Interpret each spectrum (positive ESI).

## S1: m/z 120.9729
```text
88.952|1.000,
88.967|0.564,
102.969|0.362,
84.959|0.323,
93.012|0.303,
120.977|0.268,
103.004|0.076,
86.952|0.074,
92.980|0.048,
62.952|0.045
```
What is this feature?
Likely inorganic or metal-containing ion. It comes off at 18.7 min.

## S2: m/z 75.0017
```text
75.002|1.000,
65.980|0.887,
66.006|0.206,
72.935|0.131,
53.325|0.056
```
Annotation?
Likely inorganic or metal-containing ion. This scan alone may not settle the call. It comes off at 18.9 min.

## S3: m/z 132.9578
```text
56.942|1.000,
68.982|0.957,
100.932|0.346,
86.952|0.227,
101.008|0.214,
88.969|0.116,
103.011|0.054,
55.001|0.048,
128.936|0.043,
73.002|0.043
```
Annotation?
Likely inorganic or metal-containing ion. It comes off at 18.9 min.

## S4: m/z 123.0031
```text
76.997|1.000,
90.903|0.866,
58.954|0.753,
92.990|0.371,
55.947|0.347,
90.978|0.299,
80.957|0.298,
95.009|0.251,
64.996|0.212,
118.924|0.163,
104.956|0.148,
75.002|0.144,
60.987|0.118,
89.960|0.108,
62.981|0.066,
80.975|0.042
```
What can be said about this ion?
Mass differences fit CO to 95.009, CH2O2 to 76.997. Formula: undetermined. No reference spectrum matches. It comes off at 18.9 min.

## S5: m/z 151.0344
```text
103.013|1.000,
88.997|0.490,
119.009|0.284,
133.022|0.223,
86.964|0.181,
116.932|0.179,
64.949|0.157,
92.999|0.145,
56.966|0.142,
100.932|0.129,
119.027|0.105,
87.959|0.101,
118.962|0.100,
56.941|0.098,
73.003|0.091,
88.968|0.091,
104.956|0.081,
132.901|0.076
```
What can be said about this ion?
Mass differences fit H2O to 133.022. Tentative formulas, best first: C3H7N2O5+ (score 0.44, explains 37%). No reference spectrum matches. It comes off at 19.2 min.

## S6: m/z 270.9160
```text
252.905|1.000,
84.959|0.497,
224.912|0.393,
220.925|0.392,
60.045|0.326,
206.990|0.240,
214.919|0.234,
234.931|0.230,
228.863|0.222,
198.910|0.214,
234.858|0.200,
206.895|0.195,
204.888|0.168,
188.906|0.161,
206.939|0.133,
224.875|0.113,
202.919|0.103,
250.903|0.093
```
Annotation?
Mass differences fit H2O to 252.905, C2H6O to 224.875. Formula: undetermined. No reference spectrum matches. It comes off at 19.6 min.

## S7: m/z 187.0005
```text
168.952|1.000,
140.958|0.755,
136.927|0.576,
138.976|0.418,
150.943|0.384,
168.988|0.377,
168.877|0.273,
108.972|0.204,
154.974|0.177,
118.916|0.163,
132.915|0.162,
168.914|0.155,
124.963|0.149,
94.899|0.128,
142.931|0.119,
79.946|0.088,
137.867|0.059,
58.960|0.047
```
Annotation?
Likely inorganic or metal-containing ion. This scan alone may not settle the call. It comes off at 20.0 min.

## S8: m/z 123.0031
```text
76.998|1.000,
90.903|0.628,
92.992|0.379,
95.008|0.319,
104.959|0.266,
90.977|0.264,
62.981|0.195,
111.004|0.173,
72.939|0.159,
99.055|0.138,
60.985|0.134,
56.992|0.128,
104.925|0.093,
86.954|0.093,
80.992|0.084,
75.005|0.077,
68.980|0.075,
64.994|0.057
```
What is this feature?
Likely inorganic or metal-containing ion. This scan alone may not settle the call. It comes off at 20.0 min.

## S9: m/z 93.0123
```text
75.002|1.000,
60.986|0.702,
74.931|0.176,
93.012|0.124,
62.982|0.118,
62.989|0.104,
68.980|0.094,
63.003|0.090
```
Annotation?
Likely formula CH4N2OS ([M+H]+, ion CH5N2OS+). It comes off at 20.2 min.
Chance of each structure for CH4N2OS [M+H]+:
  hydroxythiourea, NC(=S)NO: 0.07
  diazenyl-methyl-oxidosulfanium, C[S+]([O-])N=N: 0.07
  hydroxy (1E)-N-aminomethanimidothioate, NN=CSO: 0.04
  hydroxy carbamimidothioate, N=C(N)SO: 0.03
  methoxysulfanyldiazene, COSN=N: 0.03
  other: 0.76

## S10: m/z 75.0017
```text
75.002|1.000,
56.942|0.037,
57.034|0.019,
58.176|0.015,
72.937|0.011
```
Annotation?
Likely inorganic or metal-containing ion. This scan alone may not settle the call. It comes off at 20.4 min.

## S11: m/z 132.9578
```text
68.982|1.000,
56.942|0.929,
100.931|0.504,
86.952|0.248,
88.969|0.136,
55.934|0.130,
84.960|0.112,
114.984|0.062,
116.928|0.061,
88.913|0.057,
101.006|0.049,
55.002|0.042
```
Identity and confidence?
Likely inorganic or metal-containing ion. It comes off at 20.5 min.

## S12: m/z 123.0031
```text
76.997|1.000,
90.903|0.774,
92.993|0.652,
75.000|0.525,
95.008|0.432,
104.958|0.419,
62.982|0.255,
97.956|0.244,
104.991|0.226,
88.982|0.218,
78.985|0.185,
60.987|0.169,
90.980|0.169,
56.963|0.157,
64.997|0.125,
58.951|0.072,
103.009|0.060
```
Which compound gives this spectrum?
Likely inorganic or metal-containing ion. This scan alone may not settle the call. It comes off at 20.6 min.

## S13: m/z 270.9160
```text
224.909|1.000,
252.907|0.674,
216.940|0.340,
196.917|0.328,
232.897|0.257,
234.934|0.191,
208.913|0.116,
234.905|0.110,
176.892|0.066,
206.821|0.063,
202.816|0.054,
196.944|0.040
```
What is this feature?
Likely inorganic or metal-containing ion. It comes off at 20.7 min.

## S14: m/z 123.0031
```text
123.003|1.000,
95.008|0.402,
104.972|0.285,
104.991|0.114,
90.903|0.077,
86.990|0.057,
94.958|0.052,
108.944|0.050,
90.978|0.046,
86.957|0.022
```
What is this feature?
Likely inorganic or metal-containing ion. This scan alone may not settle the call. It comes off at 21.1 min.

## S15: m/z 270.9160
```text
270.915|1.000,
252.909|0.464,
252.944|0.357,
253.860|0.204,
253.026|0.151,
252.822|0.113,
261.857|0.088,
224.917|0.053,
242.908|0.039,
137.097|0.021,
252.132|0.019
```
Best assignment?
Likely inorganic or metal-containing ion. This scan alone may not settle the call. It comes off at 21.2 min.

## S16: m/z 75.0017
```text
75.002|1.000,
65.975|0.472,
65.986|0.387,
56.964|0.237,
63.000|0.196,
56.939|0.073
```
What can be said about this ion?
Likely inorganic or metal-containing ion. It comes off at 21.4 min.

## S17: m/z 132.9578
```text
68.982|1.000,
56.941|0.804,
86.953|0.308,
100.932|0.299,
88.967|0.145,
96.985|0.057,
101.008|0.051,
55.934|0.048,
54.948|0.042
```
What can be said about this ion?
Likely inorganic or metal-containing ion. It comes off at 21.5 min.

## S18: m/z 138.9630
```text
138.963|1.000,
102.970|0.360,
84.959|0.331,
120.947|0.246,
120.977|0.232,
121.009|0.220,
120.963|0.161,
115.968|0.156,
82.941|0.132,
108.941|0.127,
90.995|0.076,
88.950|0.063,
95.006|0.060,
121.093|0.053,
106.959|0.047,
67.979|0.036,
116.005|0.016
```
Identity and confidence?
Likely inorganic or metal-containing ion. It comes off at 21.7 min.

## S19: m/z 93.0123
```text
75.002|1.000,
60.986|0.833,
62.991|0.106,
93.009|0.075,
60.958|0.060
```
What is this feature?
Likely formula CH4N2OS ([M+H]+, ion CH5N2OS+). It comes off at 21.8 min.
Chance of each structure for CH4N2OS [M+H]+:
  hydroxythiourea, NC(=S)NO: 0.07
  diazenyl-methyl-oxidosulfanium, C[S+]([O-])N=N: 0.07
  hydroxy (1E)-N-aminomethanimidothioate, NN=CSO: 0.04
  hydroxy carbamimidothioate, N=C(N)SO: 0.03
  methoxysulfanyldiazene, COSN=N: 0.03
  other: 0.76

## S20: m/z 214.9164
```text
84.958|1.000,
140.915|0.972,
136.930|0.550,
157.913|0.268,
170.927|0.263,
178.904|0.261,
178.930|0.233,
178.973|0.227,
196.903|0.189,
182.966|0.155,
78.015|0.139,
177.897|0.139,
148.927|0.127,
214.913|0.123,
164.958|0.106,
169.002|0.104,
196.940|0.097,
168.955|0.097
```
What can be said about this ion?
Likely inorganic or metal-containing ion. It comes off at 22.1 min.

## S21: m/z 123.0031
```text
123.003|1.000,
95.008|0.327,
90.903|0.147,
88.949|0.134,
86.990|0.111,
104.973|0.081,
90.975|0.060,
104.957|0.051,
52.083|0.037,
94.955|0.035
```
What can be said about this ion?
Mass differences fit CO to 95.008, CH4O to 90.975. Formula: undetermined. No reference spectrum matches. It comes off at 22.2 min.

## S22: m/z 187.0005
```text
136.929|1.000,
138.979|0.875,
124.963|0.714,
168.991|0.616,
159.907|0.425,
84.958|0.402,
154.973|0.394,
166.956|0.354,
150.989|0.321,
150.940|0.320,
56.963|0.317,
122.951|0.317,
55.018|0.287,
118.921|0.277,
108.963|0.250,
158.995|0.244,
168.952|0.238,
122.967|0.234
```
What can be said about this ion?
Tentative composition C3H8O7P+. Some main peaks are unassigned, so the spectrum may be mixed. It comes off at 22.4 min.

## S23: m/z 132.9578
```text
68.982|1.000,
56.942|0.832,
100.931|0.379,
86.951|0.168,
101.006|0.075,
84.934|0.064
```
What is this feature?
Likely inorganic or metal-containing ion. It comes off at 22.5 min.

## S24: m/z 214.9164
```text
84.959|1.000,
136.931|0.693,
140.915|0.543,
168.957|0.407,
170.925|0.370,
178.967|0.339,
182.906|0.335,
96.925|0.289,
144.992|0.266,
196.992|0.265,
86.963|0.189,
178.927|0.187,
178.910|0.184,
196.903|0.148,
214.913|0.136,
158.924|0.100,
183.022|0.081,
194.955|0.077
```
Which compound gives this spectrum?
Likely inorganic or metal-containing ion. This scan alone may not settle the call. It comes off at 22.6 min.

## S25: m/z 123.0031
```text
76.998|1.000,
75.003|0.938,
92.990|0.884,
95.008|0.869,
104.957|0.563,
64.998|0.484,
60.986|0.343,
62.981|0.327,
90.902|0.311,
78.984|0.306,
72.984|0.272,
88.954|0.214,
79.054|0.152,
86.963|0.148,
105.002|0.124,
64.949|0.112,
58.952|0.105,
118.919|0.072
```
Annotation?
Mass differences fit CO to 95.008, CH2O2 to 76.998, C2H4O2 to 62.981. Formula: undetermined. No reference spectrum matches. It comes off at 22.8 min.

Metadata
Source: Mus musculus
Instrument: 6545 Q-TOF LC/MS
Material: bronchoalveolar lavage fluid
Extract: chloroform-methanol-water (1:3:1)
Treatment: LPS-induced ARDS, no EV
Health: ARDS model
Latitude and longitude as deposited: 40.00 N, 83.02 W
Dataset: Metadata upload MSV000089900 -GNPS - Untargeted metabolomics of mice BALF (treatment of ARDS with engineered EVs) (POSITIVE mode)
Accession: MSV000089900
